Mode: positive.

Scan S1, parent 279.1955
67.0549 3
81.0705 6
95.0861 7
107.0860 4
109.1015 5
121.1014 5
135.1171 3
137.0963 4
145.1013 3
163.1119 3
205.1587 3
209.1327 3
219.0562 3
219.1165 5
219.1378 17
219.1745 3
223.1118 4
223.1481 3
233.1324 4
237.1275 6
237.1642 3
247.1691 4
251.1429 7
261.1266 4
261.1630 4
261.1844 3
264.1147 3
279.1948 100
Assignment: Precursor loses CH4O to 247.1691, C2H4O2 to 219.1745. Best ion formula, uncertain: C17H27O3+. Retention 12.0 min.

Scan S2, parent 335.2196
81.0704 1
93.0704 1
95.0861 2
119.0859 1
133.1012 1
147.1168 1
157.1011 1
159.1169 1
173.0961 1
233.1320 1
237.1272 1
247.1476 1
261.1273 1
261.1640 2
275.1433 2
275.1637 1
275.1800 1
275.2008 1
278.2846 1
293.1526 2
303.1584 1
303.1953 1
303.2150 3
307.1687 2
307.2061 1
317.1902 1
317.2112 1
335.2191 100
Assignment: Precursor loses CH4O to 303.1953. Best ion formula, uncertain: C18H32NaO4+. Another ion of the same compound would help confirm this. Retention 12.1 min.

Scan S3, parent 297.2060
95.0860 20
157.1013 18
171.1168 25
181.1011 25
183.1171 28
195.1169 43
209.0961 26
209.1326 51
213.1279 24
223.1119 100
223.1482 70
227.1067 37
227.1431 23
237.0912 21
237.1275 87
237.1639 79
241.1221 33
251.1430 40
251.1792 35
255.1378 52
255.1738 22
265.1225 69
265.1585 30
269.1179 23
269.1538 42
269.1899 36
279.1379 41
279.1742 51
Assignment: Best ion formula, uncertain: C17H29O4+. Another ion of the same compound would help confirm this. Retention 12.0 min.

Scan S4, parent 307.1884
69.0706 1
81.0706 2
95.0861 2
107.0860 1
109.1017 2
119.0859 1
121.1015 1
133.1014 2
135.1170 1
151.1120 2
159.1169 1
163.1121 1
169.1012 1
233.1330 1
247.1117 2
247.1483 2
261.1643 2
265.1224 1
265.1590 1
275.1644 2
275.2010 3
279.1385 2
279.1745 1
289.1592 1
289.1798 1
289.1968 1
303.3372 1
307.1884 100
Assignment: Precursor loses H2O to 289.1798. Best ion formula, uncertain: C16H28NaO4+. This spectrum alone may not be enough to confirm it. Retention 11.9 min.

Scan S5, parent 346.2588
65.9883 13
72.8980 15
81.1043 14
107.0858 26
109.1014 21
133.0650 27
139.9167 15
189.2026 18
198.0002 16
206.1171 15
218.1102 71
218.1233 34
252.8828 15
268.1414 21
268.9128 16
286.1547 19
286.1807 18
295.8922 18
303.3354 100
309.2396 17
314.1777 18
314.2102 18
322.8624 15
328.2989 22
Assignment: Fragments with one fitting formula: 109.1014 C8H13+, 107.0858 C8H11+. Retention 12.0 min.

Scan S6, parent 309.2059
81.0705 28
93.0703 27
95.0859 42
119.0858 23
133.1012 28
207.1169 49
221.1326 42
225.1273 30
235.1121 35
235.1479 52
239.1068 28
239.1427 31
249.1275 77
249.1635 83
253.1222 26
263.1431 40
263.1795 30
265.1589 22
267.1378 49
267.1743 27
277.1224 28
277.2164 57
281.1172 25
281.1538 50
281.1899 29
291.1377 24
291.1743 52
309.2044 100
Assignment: Best ion formula, uncertain: C18H29O4+. Another ion of the same compound would help confirm this. Retention 12.0 min.

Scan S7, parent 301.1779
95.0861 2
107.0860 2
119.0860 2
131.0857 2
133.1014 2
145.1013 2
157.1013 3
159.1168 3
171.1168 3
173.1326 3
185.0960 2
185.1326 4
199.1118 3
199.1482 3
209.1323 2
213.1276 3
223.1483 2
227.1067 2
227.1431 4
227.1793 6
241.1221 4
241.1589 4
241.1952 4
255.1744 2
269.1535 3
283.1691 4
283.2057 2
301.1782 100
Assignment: Precursor loses H2O to 283.1691, CH4O to 269.1535. Best ion formula, uncertain: C17H26NaO3+. Another ion of the same compound would help confirm this. Retention 12.0 min.

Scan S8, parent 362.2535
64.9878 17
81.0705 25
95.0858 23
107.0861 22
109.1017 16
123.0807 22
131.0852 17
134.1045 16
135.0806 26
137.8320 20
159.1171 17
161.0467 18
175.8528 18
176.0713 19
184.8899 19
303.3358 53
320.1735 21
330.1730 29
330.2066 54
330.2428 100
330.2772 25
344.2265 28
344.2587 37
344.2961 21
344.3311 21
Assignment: Best ion formula, uncertain: C18H36NO6+. This spectrum alone may not be enough to confirm it. Retention 12.2 min.

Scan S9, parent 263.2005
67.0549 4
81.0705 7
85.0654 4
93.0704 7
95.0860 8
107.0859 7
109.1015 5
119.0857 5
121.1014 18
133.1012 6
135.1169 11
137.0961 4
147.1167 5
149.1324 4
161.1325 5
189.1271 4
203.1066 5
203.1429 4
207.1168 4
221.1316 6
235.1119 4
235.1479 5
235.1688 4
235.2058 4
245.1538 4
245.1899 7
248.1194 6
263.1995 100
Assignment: Precursor loses H2O to 245.1899, CO to 235.2058, C2H4 to 235.1688. Fragments with one fitting formula: 135.1169 C10H15+, 121.1014 C9H13+, 107.0859 C8H11+, 95.0860 C7H11+, 93.0704 C7H9+. Candidate ion formulas, none certain: C17H27O2+, score 0.91. Retention 12.1 min.

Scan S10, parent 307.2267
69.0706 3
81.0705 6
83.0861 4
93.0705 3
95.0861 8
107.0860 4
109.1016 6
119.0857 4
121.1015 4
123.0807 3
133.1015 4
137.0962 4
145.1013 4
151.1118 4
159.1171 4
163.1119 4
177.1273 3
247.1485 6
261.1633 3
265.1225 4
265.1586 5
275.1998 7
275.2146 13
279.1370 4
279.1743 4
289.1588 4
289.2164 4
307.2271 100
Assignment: Precursor loses H2O to 289.2164. Ion formula C19H31O3+; adduct and structure open. Retention 12.2 min.

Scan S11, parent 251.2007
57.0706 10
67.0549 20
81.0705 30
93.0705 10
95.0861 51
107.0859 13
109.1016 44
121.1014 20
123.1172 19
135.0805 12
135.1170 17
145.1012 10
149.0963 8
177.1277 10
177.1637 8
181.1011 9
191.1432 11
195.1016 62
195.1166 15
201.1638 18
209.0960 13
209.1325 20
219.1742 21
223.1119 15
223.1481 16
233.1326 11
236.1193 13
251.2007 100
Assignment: Precursor loses CH4O to 219.1742. Fragments: 219.1742 C15H23O+, 121.1014 C9H13+, 109.1016 C8H13+, 95.0861 C7H11+, 81.0705 C6H9+, 67.0549 C5H7+. Ion formula C16H27O2+; adduct and structure open. Retention 11.9 min.

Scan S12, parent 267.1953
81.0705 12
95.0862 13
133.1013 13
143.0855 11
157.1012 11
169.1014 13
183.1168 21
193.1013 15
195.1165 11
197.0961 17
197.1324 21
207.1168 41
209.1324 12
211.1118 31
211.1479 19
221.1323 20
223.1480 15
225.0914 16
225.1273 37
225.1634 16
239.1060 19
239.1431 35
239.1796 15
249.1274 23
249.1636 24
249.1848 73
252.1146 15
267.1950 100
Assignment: Precursor loses H2O to 249.1848. Ion C16H27O3+, likely [M+H]+ of C16H26O3; structure open. Retention 12.0 min.

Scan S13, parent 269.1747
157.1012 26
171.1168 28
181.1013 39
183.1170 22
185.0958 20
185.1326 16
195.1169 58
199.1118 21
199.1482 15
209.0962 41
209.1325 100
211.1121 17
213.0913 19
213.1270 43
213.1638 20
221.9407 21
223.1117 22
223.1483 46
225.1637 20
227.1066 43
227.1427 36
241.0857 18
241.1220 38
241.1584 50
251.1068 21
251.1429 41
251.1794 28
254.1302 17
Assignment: Ion formula C15H25O4+; adduct and structure open. Another ion of the same compound would help confirm this. Retention 12.0 min.

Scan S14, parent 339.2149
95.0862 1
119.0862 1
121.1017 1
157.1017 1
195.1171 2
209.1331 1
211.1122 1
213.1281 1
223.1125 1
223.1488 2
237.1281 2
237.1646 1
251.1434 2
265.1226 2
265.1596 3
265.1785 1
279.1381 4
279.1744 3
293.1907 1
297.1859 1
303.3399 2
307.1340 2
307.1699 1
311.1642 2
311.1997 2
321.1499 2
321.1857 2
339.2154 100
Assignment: Reads as calcium adduct ion (CaC17H35N2S+). Retention 11.9 min.

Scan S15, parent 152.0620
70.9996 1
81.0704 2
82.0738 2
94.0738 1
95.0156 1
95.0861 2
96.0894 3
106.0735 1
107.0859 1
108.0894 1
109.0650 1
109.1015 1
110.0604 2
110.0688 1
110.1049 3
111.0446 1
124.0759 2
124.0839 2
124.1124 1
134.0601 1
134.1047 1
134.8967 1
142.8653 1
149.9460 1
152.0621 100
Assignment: No confident match or formula. Retention 12.0 min.

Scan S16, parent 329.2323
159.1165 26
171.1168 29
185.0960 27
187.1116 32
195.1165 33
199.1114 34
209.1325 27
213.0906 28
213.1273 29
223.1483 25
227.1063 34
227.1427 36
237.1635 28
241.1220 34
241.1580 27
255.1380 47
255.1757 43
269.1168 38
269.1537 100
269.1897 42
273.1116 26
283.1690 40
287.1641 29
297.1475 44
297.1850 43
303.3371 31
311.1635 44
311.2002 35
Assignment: Best ion formula, uncertain: C18H33O5+. This spectrum alone may not be enough to confirm it. Retention 11.9 min.

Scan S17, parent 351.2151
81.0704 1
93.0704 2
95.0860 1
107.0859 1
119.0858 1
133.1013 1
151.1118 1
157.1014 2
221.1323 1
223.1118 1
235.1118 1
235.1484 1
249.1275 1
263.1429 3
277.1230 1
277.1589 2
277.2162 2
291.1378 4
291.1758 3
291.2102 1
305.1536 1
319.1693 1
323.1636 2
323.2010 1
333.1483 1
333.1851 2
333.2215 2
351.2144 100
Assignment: Reads as calcium adduct ion (CaC18H35N2S+). Retention 11.8 min.

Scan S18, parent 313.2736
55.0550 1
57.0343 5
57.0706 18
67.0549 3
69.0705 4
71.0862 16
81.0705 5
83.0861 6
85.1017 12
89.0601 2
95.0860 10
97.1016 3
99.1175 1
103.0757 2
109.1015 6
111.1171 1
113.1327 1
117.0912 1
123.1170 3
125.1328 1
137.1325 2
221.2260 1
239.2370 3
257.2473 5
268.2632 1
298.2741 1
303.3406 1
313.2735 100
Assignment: Probably MG 16:0, C19H38O4, as [M+H-H2O]+. Retention 12.1 min.

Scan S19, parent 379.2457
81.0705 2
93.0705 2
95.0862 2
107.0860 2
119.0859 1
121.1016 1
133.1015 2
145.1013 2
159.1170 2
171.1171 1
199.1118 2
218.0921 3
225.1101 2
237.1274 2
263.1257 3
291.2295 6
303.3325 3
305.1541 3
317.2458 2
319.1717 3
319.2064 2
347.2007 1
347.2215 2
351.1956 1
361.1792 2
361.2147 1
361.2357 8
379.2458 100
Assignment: Precursor loses H2O to 361.2357, CH4O to 347.2215. Best ion formula, uncertain: C20H36NaO5+. Retention 12.1 min.

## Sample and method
Listed for the study as a whole: Synechococcus, environmental samples
Mass spectrometer: Orbitrap QExactive HF
Preparation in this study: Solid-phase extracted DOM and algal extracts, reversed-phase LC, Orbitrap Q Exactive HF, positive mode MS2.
Material: mixture of algal extract and marine DOM
Study: DOM Interlab-LCMS 2021 - lab15
